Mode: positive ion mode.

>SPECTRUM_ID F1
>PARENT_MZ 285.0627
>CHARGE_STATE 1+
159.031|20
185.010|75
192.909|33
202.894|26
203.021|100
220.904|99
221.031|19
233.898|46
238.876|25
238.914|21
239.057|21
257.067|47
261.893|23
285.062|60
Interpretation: Precursor loses CO to 257.067, CH2O2 to 239.057. Elutes at 0.4 min.

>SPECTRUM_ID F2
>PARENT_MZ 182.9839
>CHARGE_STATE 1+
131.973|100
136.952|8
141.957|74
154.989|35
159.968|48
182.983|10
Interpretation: Reads as inorganic or metal-containing ion. Elutes at 0.4 min.

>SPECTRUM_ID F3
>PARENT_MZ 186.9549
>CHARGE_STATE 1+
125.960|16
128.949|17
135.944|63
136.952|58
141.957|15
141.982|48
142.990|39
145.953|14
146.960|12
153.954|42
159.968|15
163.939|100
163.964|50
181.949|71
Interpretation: Reads as inorganic or metal-containing ion. Elutes at 0.4 min.

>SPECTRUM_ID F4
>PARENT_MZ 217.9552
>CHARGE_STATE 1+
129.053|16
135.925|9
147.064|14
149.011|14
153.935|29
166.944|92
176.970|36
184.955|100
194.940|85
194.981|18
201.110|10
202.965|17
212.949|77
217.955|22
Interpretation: Reads as inorganic or metal-containing ion. Elutes at 0.4 min.

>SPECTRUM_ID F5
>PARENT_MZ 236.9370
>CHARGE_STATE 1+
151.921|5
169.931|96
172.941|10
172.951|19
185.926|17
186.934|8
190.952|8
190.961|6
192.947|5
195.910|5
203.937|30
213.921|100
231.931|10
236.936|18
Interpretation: Reads as inorganic or metal-containing ion. Elutes at 0.4 min.

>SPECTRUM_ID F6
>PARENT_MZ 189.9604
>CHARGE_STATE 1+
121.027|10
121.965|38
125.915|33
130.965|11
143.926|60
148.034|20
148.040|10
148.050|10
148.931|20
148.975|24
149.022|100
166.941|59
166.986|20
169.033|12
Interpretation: Reads as inorganic or metal-containing ion. Elutes at 0.4 min.

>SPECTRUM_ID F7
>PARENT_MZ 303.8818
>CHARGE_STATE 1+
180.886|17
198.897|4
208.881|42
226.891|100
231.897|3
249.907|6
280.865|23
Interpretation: Reads as inorganic or metal-containing ion. Elutes at 0.4 min.

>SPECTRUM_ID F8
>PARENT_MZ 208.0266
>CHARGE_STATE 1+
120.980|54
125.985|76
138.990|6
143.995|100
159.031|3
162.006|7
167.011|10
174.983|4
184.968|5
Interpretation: Reads as calcium adduct ion (CaC8H10NO3+). Elutes at 0.5 min.

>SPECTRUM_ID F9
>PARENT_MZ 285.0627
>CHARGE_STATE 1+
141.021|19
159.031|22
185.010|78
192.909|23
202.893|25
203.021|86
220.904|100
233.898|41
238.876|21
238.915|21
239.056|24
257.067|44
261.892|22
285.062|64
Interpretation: Precursor loses CO to 257.067, CH2O2 to 239.056. Elutes at 0.5 min.

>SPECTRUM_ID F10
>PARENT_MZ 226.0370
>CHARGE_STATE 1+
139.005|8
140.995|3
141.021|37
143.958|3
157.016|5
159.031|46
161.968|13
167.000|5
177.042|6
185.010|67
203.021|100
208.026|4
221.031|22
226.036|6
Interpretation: Reads as calcium adduct ion (CaC8H12NO4+). Elutes at 0.5 min.

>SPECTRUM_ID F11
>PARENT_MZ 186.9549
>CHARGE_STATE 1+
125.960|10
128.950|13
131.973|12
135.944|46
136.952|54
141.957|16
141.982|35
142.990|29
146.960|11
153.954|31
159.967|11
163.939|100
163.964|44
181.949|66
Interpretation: Reads as inorganic or metal-containing ion. Elutes at 0.5 min.

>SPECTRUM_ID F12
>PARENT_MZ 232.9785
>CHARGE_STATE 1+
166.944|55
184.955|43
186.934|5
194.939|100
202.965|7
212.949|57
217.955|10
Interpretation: Reads as inorganic or metal-containing ion. Elutes at 0.5 min.

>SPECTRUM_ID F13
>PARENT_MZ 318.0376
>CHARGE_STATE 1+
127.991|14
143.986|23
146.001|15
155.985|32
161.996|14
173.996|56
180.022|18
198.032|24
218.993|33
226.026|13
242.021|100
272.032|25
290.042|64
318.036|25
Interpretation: Reads as iron adduct ion (FeC11H18O7+). Elutes at 0.5 min.

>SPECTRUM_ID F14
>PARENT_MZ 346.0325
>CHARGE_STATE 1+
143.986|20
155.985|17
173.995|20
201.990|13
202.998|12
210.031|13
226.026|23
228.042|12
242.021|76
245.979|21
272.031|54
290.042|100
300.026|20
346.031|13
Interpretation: Reads as iron adduct ion (FeC12H18O8+). Elutes at 0.5 min.

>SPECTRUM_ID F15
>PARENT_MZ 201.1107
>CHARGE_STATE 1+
129.053|100 (C6H9O3+ (loss of C4H8O))
129.101|4
130.104|6
131.973|5
132.957|5
135.944|5
136.061|14
147.064|48 (C6H11O4+ (loss of C4H6))
155.973|6
177.954|6
183.100|18 (C10H15O3+ (loss of H2O))
201.110|26 (precursor)
Interpretation: C10H17O4+; most likely C10H16O4 as [M+H]+. No structure assigned. Elutes at 0.6 min.

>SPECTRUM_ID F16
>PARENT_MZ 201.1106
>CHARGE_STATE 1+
129.053|100 (C6H9O3+ (loss of C4H8O))
132.957|14
137.963|6
140.069|3
143.069|4 (C7H11O3+ (loss of C3H6O))
147.064|52 (C6H11O4+ (loss of C4H6))
155.116|4
155.973|24
156.981|4
177.955|17
183.100|18 (C10H15O3+ (loss of H2O))
183.119|6
184.095|3
201.110|27 (precursor)
Interpretation: C10H17O4+; most likely C10H16O4 as [M+H]+. No structure assigned. Elutes at 0.7 min.

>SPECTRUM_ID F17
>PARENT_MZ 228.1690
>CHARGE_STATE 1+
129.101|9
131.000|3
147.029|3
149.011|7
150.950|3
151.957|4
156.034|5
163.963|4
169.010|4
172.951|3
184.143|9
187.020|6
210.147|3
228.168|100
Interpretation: Low-mass fragments fit 129.101 C6H13N2O+. Elutes at 0.7 min.

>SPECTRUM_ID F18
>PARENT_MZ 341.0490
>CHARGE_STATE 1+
146.971|3 (C2H4NaO4S+)
149.020|18
157.046|3 (C5H10NaO4+)
207.061|4
212.981|13
230.991|58
249.002|47 (C6H10NaO7S+ (loss of C3H8O3))
341.048|100 (precursor)
Interpretation: [M+Na]+ of C9H18O10S; a weak lead is O=S(=O)(O)CC1OC(OCC(O)CO)C(O)C(O)C1O or something close to it. Elutes at 0.8 min.
Possible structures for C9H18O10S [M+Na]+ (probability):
- 42% O=S(=O)(O)CC1OC(OCC(O)CO)C(O)C(O)C1O
- 31% O=S(=O)(O)CC1OC(OC(CO)CO)C(O)C(O)C1O
- 27% none of these

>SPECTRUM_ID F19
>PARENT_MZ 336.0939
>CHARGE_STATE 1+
127.038|33 (C6H7O3+)
190.999|100 (C6H7O5S+)
209.009|42 (C6H9O6S+)
226.036|5 (C6H12NO6S+)
227.020|5 (C6H11O7S+)
244.047|3
265.035|29 (C9H13O7S+ (loss of H9NO3))
319.066|12 (C9H19O10S+ (loss of NH3))
Interpretation: [M+NH4]+ of C9H18O10S; a weak lead is O=S(=O)(O)CC1OC(OCC(O)CO)C(O)C(O)C1O or something close to it. Elutes at 0.8 min.
Possible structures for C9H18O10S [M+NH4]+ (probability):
- 39% O=S(=O)(O)CC1OC(OCC(O)CO)C(O)C(O)C1O
- 11% O=S(=O)(O)CC1OC(OC(CO)CO)C(O)C(O)C1O
- 50% none of these

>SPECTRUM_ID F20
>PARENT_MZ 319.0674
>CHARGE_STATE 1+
127.038|50 (C6H7O3+)
166.121|10
174.999|19
175.973|10
185.010|17 (C4H9O6S+)
190.999|100 (C6H7O5S+)
203.104|17
256.767|15
295.913|19
296.044|19
Interpretation: [M+H]+ of C9H18O10S; a weak lead is O=S(=O)(O)CC1OC(OCC(O)CO)C(O)C(O)C1O or something close to it. Elutes at 0.8 min.
Possible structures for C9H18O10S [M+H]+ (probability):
- 63% O=S(=O)(O)CC1OC(OCC(O)CO)C(O)C(O)C1O
- 37% none of these

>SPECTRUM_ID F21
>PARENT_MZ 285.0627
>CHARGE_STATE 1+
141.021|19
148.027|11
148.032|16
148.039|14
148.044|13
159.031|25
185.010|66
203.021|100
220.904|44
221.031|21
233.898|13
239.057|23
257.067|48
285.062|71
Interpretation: Reads as metal adduct ion. Elutes at 0.8 min.

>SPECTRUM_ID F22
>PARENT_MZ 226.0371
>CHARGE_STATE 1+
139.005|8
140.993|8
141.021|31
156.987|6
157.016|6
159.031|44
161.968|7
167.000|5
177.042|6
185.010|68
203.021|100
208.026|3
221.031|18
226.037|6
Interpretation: Reads as calcium adduct ion (CaC8H12NO4+). Elutes at 0.8 min.

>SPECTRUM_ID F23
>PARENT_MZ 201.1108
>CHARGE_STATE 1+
129.053|100 (C6H9O3+ (loss of C4H8O))
131.973|9
132.958|13
135.944|6
137.963|6
141.957|4
147.064|63 (C6H11O4+ (loss of C4H6))
155.973|20
156.981|3
159.968|3
177.955|17
183.100|21 (C10H15O3+ (loss of H2O))
201.110|29 (precursor)
Interpretation: C10H17O4+; most likely C10H16O4 as [M+H]+. No structure assigned. Elutes at 0.8 min.

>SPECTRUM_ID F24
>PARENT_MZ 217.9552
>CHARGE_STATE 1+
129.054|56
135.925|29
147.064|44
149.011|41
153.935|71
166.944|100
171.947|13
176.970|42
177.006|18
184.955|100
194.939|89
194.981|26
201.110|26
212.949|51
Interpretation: Reads as inorganic or metal-containing ion. Elutes at 0.8 min.

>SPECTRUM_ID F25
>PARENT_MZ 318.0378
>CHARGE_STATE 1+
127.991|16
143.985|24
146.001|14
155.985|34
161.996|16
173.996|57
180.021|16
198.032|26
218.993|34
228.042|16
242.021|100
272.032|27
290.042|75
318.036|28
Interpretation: Reads as iron adduct ion (FeC11H18O7+). Elutes at 0.8 min.

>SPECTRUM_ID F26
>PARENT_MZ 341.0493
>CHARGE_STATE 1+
149.020|15
150.950|12
178.945|10
182.105|7
182.885|7
212.981|8
224.894|10
226.892|10
230.991|43
249.002|50 (C6H10NaO7S+ (loss of C3H8O3))
251.072|8 (C7H16NaO8+ (loss of C2H2O2S))
253.210|8
300.037|11
341.048|100 (precursor)
Interpretation: C9H18NaO10S+; most likely C9H18O10S as [M+Na]+. No structure assigned. A better scan would help confirm this. Elutes at 0.9 min.
Possible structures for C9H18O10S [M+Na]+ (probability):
- 38% O=S(=O)(O)CC1OC(OCC(O)CO)C(O)C(O)C1O
- 28% O=S(=O)(O)CC1OC(OC(CO)CO)C(O)C(O)C1O
- 34% none of these

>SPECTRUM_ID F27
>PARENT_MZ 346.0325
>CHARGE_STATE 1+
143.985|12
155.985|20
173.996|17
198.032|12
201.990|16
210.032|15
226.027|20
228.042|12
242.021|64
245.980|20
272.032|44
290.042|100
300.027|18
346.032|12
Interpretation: Reads as iron adduct ion (FeC12H18O8+). Elutes at 0.9 min.

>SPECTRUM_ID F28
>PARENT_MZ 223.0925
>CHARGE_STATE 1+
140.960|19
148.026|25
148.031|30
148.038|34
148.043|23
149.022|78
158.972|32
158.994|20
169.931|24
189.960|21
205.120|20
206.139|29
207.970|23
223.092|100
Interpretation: Composition C10H16NaO4+; not identified further. This ion alone may not settle the call. Much of the strong signal is not assigned to this ion. Elutes at 0.9 min.

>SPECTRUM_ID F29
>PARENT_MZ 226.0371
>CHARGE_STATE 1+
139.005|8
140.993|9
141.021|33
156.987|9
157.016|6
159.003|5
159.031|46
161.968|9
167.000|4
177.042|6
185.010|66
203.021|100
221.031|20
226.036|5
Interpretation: Reads as calcium adduct ion (CaC8H12NO4+). Elutes at 0.9 min.

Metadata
Instrument: Orbitrap Fusion
Preparation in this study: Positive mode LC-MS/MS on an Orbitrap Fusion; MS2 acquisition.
Method: positive mode, MS2, Orbitrap Fusion
Dataset: DOM Interlab-LCMS 2021 - lab20
Repository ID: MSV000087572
